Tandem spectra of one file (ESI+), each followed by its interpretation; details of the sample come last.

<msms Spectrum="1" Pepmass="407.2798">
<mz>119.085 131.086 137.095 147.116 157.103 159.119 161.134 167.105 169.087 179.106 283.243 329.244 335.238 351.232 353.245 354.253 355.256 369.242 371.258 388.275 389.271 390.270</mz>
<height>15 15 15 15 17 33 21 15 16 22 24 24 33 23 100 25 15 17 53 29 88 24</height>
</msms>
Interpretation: C24H39O5+; most likely C24H38O5 as [M+H]+. No structure assigned. RT = 243 s.
Annotated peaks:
- m/z 119.085 C9H11+
- m/z 131.086 C10H11+
- m/z 137.095 C9H13O+
- m/z 147.116 C11H15+
- m/z 161.134 C12H17+
- m/z 169.087 C9H13O3+
- m/z 179.106 C11H15O2+
- m/z 283.243 C21H31+ (C3H8O5 lost)
- m/z 335.238 C24H31O+ (H8O4 lost)
- m/z 353.245 C24H33O2+ (3 H2O lost)
- m/z 371.258 C24H35O3+ (2 H2O lost)
- m/z 389.271 C24H37O4+ (H2O lost)

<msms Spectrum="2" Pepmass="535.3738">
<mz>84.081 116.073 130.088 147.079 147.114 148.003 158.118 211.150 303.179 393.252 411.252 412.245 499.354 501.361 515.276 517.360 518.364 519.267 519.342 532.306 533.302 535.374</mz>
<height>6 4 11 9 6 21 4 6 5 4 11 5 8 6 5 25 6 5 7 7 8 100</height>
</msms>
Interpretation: Precursor loses H2O to 517.360, 2 H2O to 499.354. Fragments with one fitting formula: 116.073 C5H10NO2+, 84.081 C5H10N+. RT = 244 s

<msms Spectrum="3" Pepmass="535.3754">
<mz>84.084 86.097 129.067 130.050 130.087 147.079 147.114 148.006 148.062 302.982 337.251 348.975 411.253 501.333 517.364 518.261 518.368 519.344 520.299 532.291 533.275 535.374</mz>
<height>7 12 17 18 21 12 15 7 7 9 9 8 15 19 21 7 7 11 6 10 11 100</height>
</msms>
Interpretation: Ion formula probably C30H51N2O6+. RT = 245 s.
Annotated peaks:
- m/z 86.097 C5H12N+
- m/z 129.067 C5H9N2O2+
- m/z 130.050 C5H8NO3+
- m/z 130.087 C6H12NO2+
- m/z 147.114 C6H15N2O2+
- m/z 148.062 C5H10NO4+
- m/z 337.251 C19H33N2O3+ (C11H18O3 lost)
- m/z 411.253 C21H35N2O6+ (C9H16 lost)
- m/z 501.333 C29H45N2O5+ (CH6O lost)
- m/z 517.364 C30H49N2O5+ (H2O lost)
- m/z 519.344 C29H47N2O6+ (CH4 lost)
- m/z 535.374 C30H51N2O6+ (precursor)

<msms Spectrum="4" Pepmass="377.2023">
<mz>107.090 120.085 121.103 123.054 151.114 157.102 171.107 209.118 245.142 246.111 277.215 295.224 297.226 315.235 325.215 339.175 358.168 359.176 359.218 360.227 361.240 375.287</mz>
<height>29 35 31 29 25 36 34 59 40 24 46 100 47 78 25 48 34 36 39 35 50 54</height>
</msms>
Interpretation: Fragments with one fitting formula: 157.102 C12H13+, 121.103 C9H13+. RT = 245 s

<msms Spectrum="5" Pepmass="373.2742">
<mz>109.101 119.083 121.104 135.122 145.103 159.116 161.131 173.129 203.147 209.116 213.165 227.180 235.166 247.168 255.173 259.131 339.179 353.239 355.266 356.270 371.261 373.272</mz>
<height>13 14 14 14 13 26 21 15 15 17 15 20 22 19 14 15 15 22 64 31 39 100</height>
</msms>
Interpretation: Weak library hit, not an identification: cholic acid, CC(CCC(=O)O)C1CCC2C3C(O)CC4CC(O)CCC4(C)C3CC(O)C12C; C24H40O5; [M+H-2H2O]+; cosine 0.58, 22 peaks. Ranked ion formulas (unconfirmed): C24H37O3+ (59% of fragment height). Under C24H37O3+: fragment formulas: 355.266 C24H35O2+, 259.131 C16H19O3+, 255.173 C18H23O+, 247.168 C16H23O2+, 227.180 C17H23+, 213.165 C16H21+, 209.116 C12H17O3+, 159.116 C12H15+, 145.103 C11H13+, 109.101 C8H13+. Precursor loses H2O to 355.266. RT = 247 s

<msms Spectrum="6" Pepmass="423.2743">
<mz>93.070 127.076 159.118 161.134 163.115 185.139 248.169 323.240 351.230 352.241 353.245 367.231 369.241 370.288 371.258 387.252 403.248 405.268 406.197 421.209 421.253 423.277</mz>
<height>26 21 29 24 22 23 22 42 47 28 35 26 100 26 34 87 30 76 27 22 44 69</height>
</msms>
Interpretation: C24H39O6+; most likely C24H38O6 as [M+H]+. No structure assigned. RT = 248 s

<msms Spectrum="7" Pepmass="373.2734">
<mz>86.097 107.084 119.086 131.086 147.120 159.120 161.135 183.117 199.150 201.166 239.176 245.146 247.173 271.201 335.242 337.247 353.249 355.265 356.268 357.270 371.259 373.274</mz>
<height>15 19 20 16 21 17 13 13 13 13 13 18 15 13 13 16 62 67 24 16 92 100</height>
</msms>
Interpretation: Precursor loses H2O to 355.265. Fragments with one fitting formula: 131.086 C10H11+, 119.086 C9H11+, 86.097 C5H12N+. RT = 248 s

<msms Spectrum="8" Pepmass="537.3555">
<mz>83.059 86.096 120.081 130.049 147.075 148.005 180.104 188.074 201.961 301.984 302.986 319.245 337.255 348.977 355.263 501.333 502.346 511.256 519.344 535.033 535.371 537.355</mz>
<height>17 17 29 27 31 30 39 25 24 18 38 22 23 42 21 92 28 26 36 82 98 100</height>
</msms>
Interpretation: Ion formula probably C29H49N2O7+. RT = 248 s

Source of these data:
Sample origin: Mus musculus
MS platform: maXis
Preparation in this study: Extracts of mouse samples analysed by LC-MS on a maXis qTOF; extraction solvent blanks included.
This injection: model: STAM; genotype: Cd8a knockout
Dataset: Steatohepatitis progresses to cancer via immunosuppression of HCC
Tags: HCC, NAFLD, NASH
